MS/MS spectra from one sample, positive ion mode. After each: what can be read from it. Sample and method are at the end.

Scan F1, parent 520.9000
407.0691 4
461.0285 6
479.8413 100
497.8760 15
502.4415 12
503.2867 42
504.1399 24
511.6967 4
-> Likely inorganic or metal-containing ion. This scan alone may not settle the call. Confidence 0.78. Eluted at 383 s.

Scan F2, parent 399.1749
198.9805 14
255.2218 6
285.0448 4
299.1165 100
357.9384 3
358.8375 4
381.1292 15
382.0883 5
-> Ion formula probably C21H28NaO6+. This ion alone may not settle the call. Some main peaks are unassigned, so the spectrum may be mixed. Eluted at 376 s.

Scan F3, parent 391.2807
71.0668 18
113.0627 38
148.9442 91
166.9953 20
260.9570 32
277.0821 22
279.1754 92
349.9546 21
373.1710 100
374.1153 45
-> Ion formula probably C24H39O4+. Some main peaks are unassigned, so the spectrum may be mixed. Eluted at 400 s.

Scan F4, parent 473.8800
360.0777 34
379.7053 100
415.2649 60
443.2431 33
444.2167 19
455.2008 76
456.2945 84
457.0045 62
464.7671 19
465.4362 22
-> Likely inorganic or metal-containing ion. This scan alone may not settle the call. Confidence 0.76. Eluted at 373 s.

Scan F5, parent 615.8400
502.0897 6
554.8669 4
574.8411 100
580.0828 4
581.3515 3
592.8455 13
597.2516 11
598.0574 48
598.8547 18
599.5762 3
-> Likely inorganic or metal-containing ion. This scan alone may not settle the call. Confidence 0.78. Eluted at 369 s.

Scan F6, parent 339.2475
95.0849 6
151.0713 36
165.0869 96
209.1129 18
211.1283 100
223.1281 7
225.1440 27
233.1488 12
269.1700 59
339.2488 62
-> Small ions: 95.0849 C7H11+. Eluted at 392 s.

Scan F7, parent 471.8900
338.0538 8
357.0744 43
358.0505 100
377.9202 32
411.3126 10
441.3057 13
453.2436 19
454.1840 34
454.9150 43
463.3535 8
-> Likely inorganic or metal-containing ion. This scan alone may not settle the call. Confidence 0.78. Eluted at 392 s.

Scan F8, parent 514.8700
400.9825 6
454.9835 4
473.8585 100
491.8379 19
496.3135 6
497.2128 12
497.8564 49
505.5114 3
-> Likely inorganic or metal-containing ion. This scan alone may not settle the call. Confidence 0.76. Eluted at 347 s.

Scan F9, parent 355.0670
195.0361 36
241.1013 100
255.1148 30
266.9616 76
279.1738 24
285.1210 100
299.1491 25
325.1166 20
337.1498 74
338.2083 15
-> Likely siloxane background ion. This scan alone may not settle the call. Confidence 0.93. Eluted at 354 s.

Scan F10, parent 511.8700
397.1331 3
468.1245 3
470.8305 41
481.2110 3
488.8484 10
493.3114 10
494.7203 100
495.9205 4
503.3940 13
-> Likely inorganic or metal-containing ion. This scan alone may not settle the call. Confidence 0.78. Eluted at 362 s.

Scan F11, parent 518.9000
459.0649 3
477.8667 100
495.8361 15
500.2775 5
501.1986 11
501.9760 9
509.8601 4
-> Likely inorganic or metal-containing ion. This scan alone may not settle the call. Confidence 0.78. Eluted at 385 s.

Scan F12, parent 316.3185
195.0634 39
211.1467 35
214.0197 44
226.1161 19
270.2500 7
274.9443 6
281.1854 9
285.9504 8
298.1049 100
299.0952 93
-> Ion formula probably C19H42NO2+. Some main peaks are unassigned, so the spectrum may be mixed. Eluted at 412 s.

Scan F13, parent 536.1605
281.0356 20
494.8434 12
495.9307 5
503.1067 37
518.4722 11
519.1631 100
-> Likely siloxane background ion. This scan alone may not settle the call. Confidence 0.93. Eluted at 402 s.

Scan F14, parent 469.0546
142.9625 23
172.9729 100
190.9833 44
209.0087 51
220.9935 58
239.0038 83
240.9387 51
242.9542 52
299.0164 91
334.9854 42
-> Likely metal adduct ion. Confidence 0.51. Eluted at 387 s.

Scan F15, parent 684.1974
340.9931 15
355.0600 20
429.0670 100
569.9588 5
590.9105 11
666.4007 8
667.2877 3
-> Likely siloxane background ion. This scan alone may not settle the call. Confidence 0.93. Eluted at 359 s.

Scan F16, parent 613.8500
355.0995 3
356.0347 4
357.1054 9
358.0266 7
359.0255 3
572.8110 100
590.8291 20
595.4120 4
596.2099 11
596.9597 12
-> Likely inorganic or metal-containing ion. Confidence 0.80. Eluted at 326 s.

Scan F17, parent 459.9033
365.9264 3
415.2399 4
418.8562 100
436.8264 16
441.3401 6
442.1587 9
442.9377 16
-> Likely inorganic or metal-containing ion. This scan alone may not settle the call. Confidence 0.78. Eluted at 387 s.

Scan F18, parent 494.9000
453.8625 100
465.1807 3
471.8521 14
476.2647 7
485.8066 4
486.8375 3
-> Likely inorganic or metal-containing ion. This scan alone may not settle the call. Confidence 0.78. Eluted at 408 s.

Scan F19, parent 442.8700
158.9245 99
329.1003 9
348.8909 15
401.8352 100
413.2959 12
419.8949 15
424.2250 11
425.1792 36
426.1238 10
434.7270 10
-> Likely inorganic or metal-containing ion. This scan alone may not settle the call. Confidence 0.78. Eluted at 365 s.

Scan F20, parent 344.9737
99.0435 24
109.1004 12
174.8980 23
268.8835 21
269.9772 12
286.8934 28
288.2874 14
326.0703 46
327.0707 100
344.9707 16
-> Small ions: 109.1004 C8H13+, 99.0435 C5H7O2+. Eluted at 405 s.

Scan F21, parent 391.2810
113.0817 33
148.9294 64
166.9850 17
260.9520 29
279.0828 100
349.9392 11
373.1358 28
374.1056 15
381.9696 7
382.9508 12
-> Ion formula probably C24H39O4+. This scan alone may not settle the call. Some main peaks are unassigned, so the spectrum may be mixed. Eluted at 336 s.

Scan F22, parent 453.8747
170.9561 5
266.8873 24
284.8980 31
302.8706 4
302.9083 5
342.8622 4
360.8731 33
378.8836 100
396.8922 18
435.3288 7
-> Likely inorganic or metal-containing ion. Confidence 0.80. Eluted at 349 s.

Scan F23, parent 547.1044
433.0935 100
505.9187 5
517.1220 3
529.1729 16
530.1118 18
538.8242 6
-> Formula candidates: C25H23O14+ (score 0.08, explains 24%). Eluted at 380 s.

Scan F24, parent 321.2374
151.0715 16 C7H12NaO2+ (loss of C11H22O)
221.1494 11 C12H22NaO2+ (loss of C6H12O)
233.1493 4
251.1597 100 C13H24NaO3+ (loss of C5H10)
302.2668 4
321.2375 61 C18H34NaO3+ precursor
-> Ion formula probably C18H34NaO3+. This scan alone may not settle the call. Confidence 0.80. Eluted at 408 s.

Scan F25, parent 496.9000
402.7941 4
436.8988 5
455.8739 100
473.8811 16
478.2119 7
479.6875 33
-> Likely inorganic or metal-containing ion. This scan alone may not settle the call. Confidence 0.76. Eluted at 330 s.

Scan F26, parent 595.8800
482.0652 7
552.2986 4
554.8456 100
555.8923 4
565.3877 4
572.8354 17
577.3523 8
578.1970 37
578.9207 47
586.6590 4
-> Likely inorganic or metal-containing ion. This scan alone may not settle the call. Confidence 0.78. Eluted at 348 s.

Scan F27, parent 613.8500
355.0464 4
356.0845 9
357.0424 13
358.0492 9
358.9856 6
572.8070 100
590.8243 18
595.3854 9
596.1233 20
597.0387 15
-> Likely inorganic or metal-containing ion. This scan alone may not settle the call. Confidence 0.77. Eluted at 390 s.

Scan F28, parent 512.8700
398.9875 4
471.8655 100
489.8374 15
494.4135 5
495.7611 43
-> Likely inorganic or metal-containing ion. This scan alone may not settle the call. Confidence 0.78. Eluted at 327 s.

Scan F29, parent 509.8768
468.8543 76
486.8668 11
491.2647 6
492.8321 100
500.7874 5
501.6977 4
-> Likely inorganic or metal-containing ion. This scan alone may not settle the call. Confidence 0.78. Eluted at 339 s.

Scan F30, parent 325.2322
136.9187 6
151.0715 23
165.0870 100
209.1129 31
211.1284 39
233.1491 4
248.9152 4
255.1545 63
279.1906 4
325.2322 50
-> Formula candidates: C17H34NaO4+ (score 0.26, explains 81%). Eluted at 323 s.

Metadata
Organism or sample type: Homo sapiens
MS platform: LTQ Orbitrap Velos
Preparation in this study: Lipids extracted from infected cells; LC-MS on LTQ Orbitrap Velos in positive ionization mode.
Strain: 2B4
Material: cells
Dose: MOI 5
Time: 36 h post-infection
Method: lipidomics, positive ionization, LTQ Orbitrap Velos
Treatment: icSARS-CoV infection
Dataset: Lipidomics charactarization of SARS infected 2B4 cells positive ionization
Keywords: proteomics
